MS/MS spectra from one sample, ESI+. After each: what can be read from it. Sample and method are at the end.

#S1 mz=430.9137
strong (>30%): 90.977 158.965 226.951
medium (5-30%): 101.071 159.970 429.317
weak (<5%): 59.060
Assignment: Reads as salt cluster ion (C6H6O12Na7+). Estimated probability 0.84. Retention time: 23.1 min.

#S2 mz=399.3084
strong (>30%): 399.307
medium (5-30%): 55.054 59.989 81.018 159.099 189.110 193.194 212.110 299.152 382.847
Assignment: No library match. Formula: undetermined. Low-mass fragments fit 55.054 C4H7+. Retention time: 23.1 min.

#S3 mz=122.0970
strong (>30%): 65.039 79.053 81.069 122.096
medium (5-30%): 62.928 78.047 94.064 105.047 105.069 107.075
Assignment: Composition C8H12N+; not identified further. Retention time: 23.1 min.

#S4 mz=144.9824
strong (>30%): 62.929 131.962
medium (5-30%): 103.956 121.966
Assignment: Likely inorganic or metal-containing ion. Estimated probability 0.80. Retention time: 23.1 min.

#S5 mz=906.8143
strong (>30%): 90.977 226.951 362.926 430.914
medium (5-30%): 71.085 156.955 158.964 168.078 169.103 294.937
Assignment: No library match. Formula: undetermined. Low-mass fragments fit 71.085 C5H11+. Retention time: 23.1 min.

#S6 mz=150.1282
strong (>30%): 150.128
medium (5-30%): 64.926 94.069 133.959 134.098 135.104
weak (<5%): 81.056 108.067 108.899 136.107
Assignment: Tentative composition C10H16N+. Retention time: 23.1 min.

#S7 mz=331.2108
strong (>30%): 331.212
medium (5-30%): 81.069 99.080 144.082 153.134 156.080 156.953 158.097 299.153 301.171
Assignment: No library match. Formula: undetermined. Low-mass fragments fit 156.080 C11H10N+. Retention time: 23.1 min.

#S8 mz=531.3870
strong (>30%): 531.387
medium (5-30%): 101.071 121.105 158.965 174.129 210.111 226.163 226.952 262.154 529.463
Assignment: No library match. Formula: undetermined. Low-mass fragments fit 101.071 C4H9N2O+. Retention time: 23.1 min.

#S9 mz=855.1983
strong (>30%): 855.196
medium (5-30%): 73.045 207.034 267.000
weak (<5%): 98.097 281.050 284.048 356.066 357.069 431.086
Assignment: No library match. Formula: undetermined. Low-mass fragments fit 98.097 C6H12N+. Retention time: 23.2 min.

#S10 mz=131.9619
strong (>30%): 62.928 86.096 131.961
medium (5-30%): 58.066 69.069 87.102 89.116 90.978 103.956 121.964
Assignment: Likely inorganic or metal-containing ion. This scan alone may not settle the call. Estimated probability 0.75. Retention time: 23.2 min.

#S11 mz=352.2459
strong (>30%): 81.018 [CH5O4+] 194.116 [C9H17NNaO2+]
medium (5-30%): 80.948 94.026 [C3H5NNaO+] 95.034 [C2H7O4+] 122.056 150.090 [C7H13NNaO+] 158.962 165.118 195.118
Assignment: Ion C18H35NNaO4+, likely [M+Na]+ of C18H35NO4; structure open. This scan alone may not settle the call. Estimated probability 0.70. Retention time: 23.3 min.
Possible structures for C18H35NO4 [M+Na]+ (probability): 0.11 CCCCCCCCC1OOC(CCCCCCCC(N)=O)O1 (in silico); 0.89 none of these

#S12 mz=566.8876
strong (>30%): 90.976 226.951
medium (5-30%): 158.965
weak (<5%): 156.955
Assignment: Likely inorganic or metal-containing ion. Estimated probability 0.80. Retention time: 23.3 min.

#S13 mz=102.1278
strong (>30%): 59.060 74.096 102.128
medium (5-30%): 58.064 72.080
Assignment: Composition C6H16N+; not identified further. Retention time: 23.3 min.

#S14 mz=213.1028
strong (>30%): 169.076 [C11H9N2+ (loss of C2H4O)] 213.103 [C13H13N2O+ (precursor)]
medium (5-30%): 128.146 141.056 143.073 [C10H9N+•] 144.071 144.082 170.083 198.080 [C12H10N2O+•]
weak (<5%): 170.101
Assignment: Ion C13H13N2O+, likely [M+H]+ of C13H12N2O; structure open. This scan alone may not settle the call. Estimated probability 0.84. Retention time: 23.3 min.
Possible structures for C13H12N2O [M+H]+ (probability): 0.27 Harmine, COc1ccc2c(c1)[nH]c1c(C)nccc12; 0.09 6-Methoxyharman, COc1ccc2[nH]c3c(C)nccc3c2c1; 0.03 7-methoxy-1-methyl-2H-pyrido[3,4-b]indole, COc1ccc2c3cc[nH]c(C)c-3nc2c1; 0.61 none of these

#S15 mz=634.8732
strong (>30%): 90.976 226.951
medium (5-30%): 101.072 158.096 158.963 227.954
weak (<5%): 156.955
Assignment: Likely inorganic or metal-containing ion. Estimated probability 0.80. Retention time: 23.4 min.

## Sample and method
Species: Pseudomonas aeruginosa
MS platform: timsTOF Pro
Method: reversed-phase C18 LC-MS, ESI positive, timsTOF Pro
Strain: isolate MHH17767
Medium: LB medium
Material: bacterial cell pellet
Extract: methanol
Time: grown to OD600 about 2
Study: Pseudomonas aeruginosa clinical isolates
Keywords: Pseudomonas aeruginosa
